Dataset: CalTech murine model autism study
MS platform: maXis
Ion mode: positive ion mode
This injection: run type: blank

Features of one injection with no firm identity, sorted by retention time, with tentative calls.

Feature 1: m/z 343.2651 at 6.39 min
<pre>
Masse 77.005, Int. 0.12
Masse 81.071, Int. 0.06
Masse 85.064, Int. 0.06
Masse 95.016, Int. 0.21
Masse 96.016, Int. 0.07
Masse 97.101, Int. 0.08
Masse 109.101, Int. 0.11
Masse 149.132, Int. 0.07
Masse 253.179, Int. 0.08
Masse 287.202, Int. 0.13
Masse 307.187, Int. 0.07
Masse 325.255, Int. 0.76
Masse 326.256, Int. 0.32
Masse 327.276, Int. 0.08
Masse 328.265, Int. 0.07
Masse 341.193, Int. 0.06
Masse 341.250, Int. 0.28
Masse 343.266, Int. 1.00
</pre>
Tentative composition C23H35O2+. This scan alone may not settle the call.

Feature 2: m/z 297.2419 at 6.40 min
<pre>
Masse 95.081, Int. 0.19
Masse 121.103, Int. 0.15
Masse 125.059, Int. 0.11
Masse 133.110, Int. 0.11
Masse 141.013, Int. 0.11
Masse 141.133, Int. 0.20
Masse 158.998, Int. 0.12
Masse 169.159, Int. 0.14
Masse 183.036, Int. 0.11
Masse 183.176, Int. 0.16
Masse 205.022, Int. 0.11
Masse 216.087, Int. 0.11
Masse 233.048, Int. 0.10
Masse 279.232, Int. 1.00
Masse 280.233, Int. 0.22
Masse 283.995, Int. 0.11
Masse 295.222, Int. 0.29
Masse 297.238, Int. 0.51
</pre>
Precursor loses H2O to 279.232. Tentative formulas, best first: C18H33O3+ 0.70. The first would be C18H32O3 as [M+H]+. If C18H33O3+: fragments: 279.232 C18H31O2+, 169.159 C11H21O+, 125.059 C7H9O2+.

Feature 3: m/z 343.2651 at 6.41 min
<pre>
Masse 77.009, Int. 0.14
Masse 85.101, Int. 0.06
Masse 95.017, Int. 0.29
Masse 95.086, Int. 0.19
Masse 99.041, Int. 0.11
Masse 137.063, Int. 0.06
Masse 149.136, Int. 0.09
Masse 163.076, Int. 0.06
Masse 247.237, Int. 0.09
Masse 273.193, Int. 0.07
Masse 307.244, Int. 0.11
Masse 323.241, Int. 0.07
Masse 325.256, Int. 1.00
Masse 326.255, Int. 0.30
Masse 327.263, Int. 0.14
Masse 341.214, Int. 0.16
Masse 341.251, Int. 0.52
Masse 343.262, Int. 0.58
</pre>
Precursor loses 2 H2O to 307.244. By mass alone: 95.086 C7H11+, 85.101 C6H13+.

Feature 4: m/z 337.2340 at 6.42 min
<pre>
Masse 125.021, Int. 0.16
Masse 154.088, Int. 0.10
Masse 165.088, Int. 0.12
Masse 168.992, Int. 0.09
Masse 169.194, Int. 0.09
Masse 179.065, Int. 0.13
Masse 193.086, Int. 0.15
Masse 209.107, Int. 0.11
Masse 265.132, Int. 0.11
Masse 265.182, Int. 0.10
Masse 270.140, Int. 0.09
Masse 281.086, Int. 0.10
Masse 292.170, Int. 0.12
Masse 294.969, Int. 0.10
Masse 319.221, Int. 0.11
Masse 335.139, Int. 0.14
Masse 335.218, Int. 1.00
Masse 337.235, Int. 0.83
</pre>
Precursor loses H2O to 319.221. By mass alone: 169.194 C12H25+.

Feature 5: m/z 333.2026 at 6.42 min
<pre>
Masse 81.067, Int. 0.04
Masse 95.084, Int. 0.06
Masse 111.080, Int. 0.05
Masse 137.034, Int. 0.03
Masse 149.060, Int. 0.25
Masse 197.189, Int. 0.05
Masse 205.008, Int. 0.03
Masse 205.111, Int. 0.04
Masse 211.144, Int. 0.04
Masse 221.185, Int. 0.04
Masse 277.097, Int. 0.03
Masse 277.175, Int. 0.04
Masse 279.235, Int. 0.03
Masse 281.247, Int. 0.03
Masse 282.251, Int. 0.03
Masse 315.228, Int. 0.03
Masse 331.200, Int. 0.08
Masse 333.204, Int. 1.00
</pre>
Tentative composition C18H30NaO4+. Another ion of the same compound would help confirm this.

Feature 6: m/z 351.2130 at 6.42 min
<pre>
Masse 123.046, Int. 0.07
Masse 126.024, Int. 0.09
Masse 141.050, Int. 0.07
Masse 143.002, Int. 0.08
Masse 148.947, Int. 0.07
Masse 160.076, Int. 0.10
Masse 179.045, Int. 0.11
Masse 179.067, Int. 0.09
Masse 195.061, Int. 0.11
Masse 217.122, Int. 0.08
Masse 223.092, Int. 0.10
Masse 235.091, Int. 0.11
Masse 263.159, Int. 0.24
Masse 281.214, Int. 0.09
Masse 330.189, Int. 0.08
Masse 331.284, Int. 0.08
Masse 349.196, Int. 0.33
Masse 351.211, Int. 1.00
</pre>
Unassigned.

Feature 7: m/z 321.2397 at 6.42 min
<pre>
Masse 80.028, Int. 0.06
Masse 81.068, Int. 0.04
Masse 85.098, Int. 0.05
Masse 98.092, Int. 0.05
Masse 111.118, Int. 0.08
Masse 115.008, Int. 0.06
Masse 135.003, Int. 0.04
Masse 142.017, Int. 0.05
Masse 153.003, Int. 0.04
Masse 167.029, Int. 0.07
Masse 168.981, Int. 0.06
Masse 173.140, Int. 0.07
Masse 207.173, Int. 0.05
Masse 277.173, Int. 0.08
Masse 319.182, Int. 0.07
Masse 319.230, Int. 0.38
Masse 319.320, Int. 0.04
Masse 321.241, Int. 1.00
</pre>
Tentative composition C18H34NaO3+. Another ion of the same compound would help confirm this.

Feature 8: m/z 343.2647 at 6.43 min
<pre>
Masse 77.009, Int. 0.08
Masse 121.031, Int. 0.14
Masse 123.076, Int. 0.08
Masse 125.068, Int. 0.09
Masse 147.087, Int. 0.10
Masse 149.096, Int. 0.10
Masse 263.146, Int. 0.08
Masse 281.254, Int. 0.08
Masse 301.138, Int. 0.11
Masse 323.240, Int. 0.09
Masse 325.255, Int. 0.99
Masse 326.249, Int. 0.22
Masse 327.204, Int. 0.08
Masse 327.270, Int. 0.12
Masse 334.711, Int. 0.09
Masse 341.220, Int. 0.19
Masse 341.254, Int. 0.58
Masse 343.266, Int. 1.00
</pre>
Precursor loses H2O to 325.255.

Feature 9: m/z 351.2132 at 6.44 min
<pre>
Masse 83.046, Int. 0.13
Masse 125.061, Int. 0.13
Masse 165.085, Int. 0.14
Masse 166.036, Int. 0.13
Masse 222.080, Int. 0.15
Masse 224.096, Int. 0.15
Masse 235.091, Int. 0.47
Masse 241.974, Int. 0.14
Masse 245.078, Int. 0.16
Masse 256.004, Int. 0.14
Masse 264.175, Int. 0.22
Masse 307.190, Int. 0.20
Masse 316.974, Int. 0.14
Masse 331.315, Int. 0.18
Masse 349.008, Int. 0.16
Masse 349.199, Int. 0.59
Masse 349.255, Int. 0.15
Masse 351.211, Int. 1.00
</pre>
By mass alone: 125.061 C7H9O2+.

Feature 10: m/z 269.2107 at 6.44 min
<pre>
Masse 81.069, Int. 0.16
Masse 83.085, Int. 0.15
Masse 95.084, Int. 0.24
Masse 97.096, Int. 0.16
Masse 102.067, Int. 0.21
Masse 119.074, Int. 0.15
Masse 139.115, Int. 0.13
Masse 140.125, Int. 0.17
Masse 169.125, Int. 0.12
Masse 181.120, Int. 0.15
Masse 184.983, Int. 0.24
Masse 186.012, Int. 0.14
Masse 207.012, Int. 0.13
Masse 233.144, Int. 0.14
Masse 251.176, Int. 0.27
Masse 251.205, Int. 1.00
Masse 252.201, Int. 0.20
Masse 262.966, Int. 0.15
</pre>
By mass alone: 83.085 C6H11+.

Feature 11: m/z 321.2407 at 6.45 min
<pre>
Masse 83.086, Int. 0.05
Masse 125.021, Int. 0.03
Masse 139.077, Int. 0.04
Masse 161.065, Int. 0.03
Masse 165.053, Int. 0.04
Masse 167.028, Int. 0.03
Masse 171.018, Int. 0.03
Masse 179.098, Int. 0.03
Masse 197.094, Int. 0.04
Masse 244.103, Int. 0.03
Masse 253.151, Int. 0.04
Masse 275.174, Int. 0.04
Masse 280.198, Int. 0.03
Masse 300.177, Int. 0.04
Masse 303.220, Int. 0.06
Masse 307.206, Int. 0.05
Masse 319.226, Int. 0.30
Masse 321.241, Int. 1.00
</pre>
By mass alone: 83.086 C6H11+.

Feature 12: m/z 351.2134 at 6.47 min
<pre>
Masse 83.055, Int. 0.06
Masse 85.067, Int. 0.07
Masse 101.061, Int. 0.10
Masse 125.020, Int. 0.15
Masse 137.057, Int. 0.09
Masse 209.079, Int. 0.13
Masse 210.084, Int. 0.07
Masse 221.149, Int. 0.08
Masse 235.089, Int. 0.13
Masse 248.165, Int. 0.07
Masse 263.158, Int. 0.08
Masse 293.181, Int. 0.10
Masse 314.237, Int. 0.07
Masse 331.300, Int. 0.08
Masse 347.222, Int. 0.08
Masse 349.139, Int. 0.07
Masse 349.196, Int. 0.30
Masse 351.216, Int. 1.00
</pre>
By mass alone: 101.061 C5H9O2+.

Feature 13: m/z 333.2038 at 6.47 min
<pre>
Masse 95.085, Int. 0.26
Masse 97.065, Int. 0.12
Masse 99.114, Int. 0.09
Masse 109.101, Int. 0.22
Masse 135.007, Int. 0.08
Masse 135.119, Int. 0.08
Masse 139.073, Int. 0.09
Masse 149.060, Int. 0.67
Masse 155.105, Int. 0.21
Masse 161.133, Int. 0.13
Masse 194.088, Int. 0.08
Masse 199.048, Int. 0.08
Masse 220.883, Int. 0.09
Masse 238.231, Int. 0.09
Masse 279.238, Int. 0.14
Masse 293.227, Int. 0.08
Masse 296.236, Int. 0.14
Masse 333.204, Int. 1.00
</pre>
By mass alone: 161.133 C12H17+, 109.101 C8H13+.

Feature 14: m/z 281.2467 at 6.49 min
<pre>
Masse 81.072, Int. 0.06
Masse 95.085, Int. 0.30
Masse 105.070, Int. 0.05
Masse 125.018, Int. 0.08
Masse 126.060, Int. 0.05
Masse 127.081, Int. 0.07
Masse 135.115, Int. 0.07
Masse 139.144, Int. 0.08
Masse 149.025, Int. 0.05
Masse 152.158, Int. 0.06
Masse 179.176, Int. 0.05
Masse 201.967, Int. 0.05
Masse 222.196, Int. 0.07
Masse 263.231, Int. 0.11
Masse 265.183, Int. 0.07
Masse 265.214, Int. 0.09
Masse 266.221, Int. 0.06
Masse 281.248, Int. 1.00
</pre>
Composition C18H33O2+; not identified further.

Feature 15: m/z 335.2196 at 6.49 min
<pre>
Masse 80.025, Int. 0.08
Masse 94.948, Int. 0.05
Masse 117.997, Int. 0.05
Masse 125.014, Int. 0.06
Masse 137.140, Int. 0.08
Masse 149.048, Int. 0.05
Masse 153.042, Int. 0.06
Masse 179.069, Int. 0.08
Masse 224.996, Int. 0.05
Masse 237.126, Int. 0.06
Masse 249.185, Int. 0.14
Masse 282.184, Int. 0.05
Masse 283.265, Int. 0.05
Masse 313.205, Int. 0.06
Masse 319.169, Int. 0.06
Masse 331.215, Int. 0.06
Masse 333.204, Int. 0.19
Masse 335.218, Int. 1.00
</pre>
Tentative composition C18H32NaO4+. This scan alone may not settle the call.

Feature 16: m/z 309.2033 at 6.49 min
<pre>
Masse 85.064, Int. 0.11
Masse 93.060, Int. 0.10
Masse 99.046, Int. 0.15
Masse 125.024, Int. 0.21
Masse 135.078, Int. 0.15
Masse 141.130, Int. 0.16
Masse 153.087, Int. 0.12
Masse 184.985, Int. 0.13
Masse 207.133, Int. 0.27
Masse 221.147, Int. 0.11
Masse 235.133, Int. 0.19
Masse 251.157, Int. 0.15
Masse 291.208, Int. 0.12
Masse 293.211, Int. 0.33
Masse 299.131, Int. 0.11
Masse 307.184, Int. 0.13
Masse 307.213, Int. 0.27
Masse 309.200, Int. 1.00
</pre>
Unassigned.

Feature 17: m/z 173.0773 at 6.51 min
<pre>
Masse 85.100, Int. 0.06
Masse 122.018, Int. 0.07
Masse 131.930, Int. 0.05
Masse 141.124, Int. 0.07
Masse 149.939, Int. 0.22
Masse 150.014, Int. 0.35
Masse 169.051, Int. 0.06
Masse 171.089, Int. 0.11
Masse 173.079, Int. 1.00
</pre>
Likely inorganic or metal-containing ion. This scan alone may not settle the call. Estimated probability 0.66.

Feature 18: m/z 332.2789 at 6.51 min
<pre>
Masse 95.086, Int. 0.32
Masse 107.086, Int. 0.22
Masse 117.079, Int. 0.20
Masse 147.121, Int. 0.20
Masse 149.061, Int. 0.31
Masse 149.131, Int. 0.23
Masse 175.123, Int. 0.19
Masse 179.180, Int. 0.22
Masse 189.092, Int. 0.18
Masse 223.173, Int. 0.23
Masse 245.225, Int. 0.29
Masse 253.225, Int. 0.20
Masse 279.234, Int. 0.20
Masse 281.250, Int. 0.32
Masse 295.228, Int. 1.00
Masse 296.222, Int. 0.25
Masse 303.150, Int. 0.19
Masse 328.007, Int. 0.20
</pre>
Tentative composition C18H38NO4+. This spectrum alone may not be enough to confirm it. Much of the strong signal is not assigned to this ion.

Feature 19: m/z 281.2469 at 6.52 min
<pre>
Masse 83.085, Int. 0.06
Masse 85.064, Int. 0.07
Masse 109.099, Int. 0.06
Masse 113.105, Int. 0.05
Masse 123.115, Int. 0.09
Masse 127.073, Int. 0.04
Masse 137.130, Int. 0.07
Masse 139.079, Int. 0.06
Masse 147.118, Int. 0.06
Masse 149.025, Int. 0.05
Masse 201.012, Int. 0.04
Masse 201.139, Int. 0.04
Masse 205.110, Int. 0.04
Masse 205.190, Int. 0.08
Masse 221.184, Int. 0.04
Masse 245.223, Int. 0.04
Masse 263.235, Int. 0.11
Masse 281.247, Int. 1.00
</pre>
Tentative composition C18H33O2+.

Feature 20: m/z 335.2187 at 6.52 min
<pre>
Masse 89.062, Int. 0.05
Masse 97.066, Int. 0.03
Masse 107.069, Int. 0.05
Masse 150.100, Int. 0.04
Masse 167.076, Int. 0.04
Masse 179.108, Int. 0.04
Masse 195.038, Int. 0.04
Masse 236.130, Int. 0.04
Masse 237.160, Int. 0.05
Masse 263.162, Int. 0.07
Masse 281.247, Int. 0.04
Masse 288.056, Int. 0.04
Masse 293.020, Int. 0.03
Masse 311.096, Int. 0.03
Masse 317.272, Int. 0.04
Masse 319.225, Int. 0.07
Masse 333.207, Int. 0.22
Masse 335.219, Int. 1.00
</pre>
Tentative composition C18H32NaO4+. This scan alone may not settle the call.

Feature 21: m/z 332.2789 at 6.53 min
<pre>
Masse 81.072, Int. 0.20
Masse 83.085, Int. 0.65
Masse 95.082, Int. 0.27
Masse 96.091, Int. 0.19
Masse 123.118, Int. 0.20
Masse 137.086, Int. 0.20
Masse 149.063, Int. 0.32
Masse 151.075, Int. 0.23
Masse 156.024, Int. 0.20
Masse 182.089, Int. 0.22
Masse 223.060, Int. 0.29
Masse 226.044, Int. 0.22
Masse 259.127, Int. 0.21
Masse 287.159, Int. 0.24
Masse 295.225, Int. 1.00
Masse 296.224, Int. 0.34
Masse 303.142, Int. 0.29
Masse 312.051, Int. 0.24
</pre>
Tentative composition C18H38NO4+. This spectrum alone may not be enough to confirm it. Much of the strong signal is not assigned to this ion.

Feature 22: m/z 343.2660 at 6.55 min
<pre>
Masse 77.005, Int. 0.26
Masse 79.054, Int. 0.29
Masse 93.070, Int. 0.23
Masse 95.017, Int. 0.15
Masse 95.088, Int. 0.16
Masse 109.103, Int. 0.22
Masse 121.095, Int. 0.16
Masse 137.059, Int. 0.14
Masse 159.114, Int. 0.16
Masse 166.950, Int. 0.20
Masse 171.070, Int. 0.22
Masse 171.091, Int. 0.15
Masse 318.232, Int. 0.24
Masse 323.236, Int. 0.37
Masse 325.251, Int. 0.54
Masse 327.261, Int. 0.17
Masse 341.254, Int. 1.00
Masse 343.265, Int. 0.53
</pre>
By mass alone: 93.070 C7H9+, 79.054 C6H7+.

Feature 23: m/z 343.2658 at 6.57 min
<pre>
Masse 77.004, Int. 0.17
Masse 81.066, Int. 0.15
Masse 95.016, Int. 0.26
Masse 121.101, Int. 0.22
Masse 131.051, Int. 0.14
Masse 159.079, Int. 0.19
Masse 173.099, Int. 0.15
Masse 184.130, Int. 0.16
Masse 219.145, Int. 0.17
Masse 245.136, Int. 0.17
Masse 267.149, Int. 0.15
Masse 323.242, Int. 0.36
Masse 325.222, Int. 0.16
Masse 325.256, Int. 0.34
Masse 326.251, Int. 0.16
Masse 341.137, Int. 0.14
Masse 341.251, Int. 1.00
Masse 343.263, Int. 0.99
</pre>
Precursor loses H2O to 325.256. By mass alone: 121.101 C9H13+. Tentative formulas, best first: C20H39O2S+ 0.10.

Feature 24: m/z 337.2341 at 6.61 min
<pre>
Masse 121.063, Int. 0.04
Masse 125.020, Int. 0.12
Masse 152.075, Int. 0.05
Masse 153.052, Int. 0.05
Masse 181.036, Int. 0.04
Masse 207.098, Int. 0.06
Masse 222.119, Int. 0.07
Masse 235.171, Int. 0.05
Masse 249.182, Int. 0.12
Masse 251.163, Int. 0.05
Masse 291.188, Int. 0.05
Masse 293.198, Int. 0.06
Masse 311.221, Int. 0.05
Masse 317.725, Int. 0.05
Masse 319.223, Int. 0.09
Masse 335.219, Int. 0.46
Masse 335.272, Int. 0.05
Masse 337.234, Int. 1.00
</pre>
Precursor loses H2O to 319.223.

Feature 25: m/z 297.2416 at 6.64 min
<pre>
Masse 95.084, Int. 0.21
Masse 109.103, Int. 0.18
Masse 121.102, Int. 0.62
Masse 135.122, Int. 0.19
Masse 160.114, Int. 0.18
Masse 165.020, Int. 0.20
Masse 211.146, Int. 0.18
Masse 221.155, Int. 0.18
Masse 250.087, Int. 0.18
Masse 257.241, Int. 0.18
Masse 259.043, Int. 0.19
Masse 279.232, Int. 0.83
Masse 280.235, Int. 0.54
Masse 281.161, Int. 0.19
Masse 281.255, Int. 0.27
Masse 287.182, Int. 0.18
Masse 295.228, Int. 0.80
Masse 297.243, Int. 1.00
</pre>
Composition C18H33O3+; not identified further. Much of the strong signal is not assigned to this ion.
